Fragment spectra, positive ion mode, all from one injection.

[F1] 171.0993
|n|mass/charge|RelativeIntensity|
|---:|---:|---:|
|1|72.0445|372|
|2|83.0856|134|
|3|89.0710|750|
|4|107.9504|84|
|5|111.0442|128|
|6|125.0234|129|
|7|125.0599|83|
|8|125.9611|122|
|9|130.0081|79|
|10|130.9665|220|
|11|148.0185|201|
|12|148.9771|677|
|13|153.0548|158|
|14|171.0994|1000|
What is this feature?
Low-mass fragments fit 125.0599 C7H9O2+, 111.0442 C6H7O2+. Elutes at 1.5 min.

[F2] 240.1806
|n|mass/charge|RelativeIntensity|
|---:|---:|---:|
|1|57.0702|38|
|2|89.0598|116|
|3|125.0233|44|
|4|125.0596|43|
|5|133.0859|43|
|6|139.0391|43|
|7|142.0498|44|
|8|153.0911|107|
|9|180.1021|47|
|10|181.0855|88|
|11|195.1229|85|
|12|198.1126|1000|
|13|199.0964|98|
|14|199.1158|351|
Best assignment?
Best ion formula, uncertain: C10H26NO5+. A better scan would help confirm this. Much of the strong signal is not assigned to this ion. Elutes at 1.5 min.

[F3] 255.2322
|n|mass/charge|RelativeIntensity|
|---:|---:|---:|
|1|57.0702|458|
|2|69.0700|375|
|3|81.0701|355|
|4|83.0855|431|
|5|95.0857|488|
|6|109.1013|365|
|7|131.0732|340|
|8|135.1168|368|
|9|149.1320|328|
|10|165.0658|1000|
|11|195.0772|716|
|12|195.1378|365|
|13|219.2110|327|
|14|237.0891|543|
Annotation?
Composition C16H31O2+; not identified further. (p = 1.00). Elutes at 1.5 min.
Peak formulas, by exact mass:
57.0702 C4H9+
69.0700 C5H9+
81.0701 C6H9+
83.0855 C6H11+
95.0857 C7H11+
109.1013 C8H13+
135.1168 C10H15+
219.2110 C16H27+ (2 H2O lost)

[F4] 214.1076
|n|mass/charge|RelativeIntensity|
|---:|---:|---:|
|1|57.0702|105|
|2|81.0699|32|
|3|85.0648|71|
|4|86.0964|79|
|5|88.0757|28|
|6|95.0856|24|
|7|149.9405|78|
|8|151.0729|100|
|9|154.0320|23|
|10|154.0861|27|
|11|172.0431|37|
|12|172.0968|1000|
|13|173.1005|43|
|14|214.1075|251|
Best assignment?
Likely formula C10H15NO4 ([M+H]+, ion C10H16NO4+). (p = 0.78). Elutes at 1.5 min.
Peak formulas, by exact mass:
57.0702 C4H9+
85.0648 C5H9O+
86.0964 C5H12N+
172.0968 C8H14NO3+ (C2H2O lost)
214.1075 C10H16NO4+ precursor

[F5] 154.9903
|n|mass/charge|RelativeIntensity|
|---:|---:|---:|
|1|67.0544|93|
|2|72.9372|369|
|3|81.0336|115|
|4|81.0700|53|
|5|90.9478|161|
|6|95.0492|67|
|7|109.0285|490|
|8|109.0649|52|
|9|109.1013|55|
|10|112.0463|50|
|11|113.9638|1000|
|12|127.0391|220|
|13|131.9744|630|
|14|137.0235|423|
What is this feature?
Reads as iron adduct ion (FeC4H7N2O+). (p = 0.93). Elutes at 1.5 min.

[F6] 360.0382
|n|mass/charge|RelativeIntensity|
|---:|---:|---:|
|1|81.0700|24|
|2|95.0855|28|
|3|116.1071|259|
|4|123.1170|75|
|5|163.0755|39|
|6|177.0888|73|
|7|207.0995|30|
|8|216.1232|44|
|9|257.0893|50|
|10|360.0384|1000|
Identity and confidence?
Low-mass fragments fit 123.1170 C9H15+, 116.1071 C6H14NO+, 95.0855 C7H11+, 81.0700 C6H9+. Formula candidates: C12H17ClNNaO6P+ (score 0.09, explains 90%). Elutes at 1.5 min.

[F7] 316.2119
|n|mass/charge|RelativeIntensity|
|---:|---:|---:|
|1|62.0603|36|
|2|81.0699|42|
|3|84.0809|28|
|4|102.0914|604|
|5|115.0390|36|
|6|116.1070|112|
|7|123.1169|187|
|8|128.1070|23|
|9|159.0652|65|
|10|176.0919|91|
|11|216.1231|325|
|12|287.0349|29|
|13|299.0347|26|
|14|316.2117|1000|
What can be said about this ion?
Tentatively COC(=O)CCC(=O)OCCN1C(C)(C)CC(O)CC1(C)C or a related isomer (C16H29NO5, [M+H]+). (p = 0.52). Elutes at 1.5 min.
Peak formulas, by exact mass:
62.0603 C2H8NO+
81.0699 C6H9+
84.0809 C5H10N+
102.0914 C5H12NO+
115.0390 C5H7O3+
116.1070 C6H14NO+
123.1169 C9H15+
159.0652 C7H11O4+
176.0919 C7H14NO4+
216.1231 C10H18NO4+
316.2117 C16H30NO5+ precursor
Chance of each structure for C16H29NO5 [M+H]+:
COC(=O)CCC(=O)OCCN1C(C)(C)CC(O)CC1(C)C, p=16%
C=C(CC(=O)OC)OOCCN1C(C)(C)CC(O)CC1(C)C, p=6%
COC(=O)CCC(=O)OCCN1C(C)(C)CCC(O)C1(C)C, p=5%
COC(=O)CCC(=O)OC1CC(C)(C)N(CCO)C(C)(C)C1 (in silico), p=3%
other, p=70%

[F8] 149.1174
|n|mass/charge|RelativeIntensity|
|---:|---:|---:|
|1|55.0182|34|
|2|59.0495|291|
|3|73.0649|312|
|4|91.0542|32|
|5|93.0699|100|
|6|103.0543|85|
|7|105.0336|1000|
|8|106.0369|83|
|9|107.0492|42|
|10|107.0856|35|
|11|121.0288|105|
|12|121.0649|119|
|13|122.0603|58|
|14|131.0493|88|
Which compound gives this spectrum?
Likely formula C7H16O3 ([M+H]+, ion C7H17O3+). Elutes at 1.5 min.

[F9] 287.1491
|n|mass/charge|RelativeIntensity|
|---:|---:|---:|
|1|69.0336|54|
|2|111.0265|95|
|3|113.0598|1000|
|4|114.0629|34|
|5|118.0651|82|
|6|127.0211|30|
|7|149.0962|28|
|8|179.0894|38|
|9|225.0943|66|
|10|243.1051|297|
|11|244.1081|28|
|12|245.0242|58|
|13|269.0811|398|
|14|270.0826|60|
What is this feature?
[M+H]+ of C14H22O6; best candidate, uncertain: C=C(C)C(=O)OCCOCCOCCOC(=O)C(=C)C. A better scan would help confirm this. (p = 0.59). Elutes at 1.5 min.
Peak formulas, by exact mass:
69.0336 C4H5O+
113.0598 C6H9O2+
Chance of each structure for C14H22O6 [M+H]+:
C=C(C)C(=O)OCCOCCOCCOC(=O)C(=C)C, p=59%
other, p=41%

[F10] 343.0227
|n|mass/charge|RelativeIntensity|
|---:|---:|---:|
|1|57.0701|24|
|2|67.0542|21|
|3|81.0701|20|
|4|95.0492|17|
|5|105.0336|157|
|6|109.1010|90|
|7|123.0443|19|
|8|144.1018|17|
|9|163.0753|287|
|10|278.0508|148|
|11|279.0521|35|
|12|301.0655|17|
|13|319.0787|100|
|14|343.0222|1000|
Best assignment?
Low-mass fragments fit 123.0443 C7H7O2+, 109.1010 C8H13+, 95.0492 C6H7O+, 81.0701 C6H9+, 67.0542 C5H7+, 57.0701 C4H9+. Elutes at 1.5 min.

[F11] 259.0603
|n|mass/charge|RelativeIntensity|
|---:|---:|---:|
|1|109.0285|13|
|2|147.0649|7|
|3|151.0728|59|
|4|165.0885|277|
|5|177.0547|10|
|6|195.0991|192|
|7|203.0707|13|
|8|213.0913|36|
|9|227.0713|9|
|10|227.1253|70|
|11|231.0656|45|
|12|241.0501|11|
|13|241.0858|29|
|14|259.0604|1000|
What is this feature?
Composition C14H11O5+; not identified further. A better scan would help confirm this. Elutes at 1.5 min.

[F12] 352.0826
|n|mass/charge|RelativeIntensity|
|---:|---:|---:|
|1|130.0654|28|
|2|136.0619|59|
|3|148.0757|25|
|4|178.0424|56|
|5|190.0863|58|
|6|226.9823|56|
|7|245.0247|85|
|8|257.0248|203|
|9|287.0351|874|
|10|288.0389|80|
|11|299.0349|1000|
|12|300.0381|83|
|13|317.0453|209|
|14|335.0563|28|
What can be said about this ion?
[M+NH4]+ of C13H16Cl2N2O4; best candidate, uncertain: CC(=O)Nc1ccc(C(O)C(CO)NC(=O)C(Cl)Cl)cc1. Class: Benzene and substituted derivatives. (p = 0.66). Elutes at 1.6 min.
Peak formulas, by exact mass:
178.0424 C10H9ClN+
190.0863 C11H12NO2+
245.0247 C10H11Cl2N2O+
257.0248 C11H11Cl2N2O+ (C2H9NO3 lost)
287.0351 C12H13Cl2N2O2+ (CH7NO2 lost)
299.0349 C13H13Cl2N2O2+ (2 H2O + NH3 lost)
317.0453 C13H15Cl2N2O3+ (H2O + NH3 lost)
Chance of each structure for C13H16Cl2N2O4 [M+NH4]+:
CC(=O)Nc1ccc(C(O)C(CO)NC(=O)C(Cl)Cl)cc1, p=66%
CC(=O)Nc1cccc(C(O)C(CO)NC(=O)C(Cl)Cl)c1 (in silico), p=3%
other, p=31%

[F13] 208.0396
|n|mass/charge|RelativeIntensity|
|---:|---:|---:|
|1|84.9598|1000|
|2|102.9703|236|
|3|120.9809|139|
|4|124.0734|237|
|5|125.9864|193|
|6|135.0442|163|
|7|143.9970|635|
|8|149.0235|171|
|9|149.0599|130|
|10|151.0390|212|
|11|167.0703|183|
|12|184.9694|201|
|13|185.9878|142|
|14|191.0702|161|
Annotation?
Reads as inorganic or metal-containing ion. A better scan would help confirm this. (p = 0.78). Elutes at 1.6 min.

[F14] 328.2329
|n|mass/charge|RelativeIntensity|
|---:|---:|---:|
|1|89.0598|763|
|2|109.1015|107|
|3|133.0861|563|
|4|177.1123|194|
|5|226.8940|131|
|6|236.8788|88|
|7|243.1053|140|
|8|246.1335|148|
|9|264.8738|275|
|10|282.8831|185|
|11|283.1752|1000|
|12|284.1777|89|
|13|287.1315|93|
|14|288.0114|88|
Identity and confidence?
Best ion formula, uncertain: C14H34NO7+. (p = 0.71). Elutes at 1.6 min.
Peak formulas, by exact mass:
89.0598 C4H9O2+
109.1015 C8H13+
133.0861 C6H13O3+
177.1123 C8H17O4+
283.1752 C12H27O7+ (C2H7N lost)
Chance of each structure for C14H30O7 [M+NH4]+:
CCOCCOCCOCCOCCOCCOCCO, p=28%
CCC(O)COCCOCCOCCOCCOCCO, p=7%
other, p=65%

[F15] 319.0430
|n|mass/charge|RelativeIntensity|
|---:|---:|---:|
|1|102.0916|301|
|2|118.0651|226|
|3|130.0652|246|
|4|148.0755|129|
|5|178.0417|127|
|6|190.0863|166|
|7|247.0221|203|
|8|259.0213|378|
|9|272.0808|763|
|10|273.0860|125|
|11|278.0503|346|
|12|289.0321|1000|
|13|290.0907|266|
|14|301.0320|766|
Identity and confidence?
Best ion formula, uncertain: C13H12NaO8+. A better scan would help confirm this. Elutes at 1.6 min.

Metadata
Organism: Alternaria
Mass spectrometer: Q Exactive
Preparation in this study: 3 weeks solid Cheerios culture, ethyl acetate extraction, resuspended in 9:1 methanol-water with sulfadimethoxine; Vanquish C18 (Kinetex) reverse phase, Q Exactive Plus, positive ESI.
Material: fungal culture extract
Time: 3 weeks
Extract: ethyl acetate
Method: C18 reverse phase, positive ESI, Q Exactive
Data set: Chemical and Genetic Fungal Diversity
MassIVE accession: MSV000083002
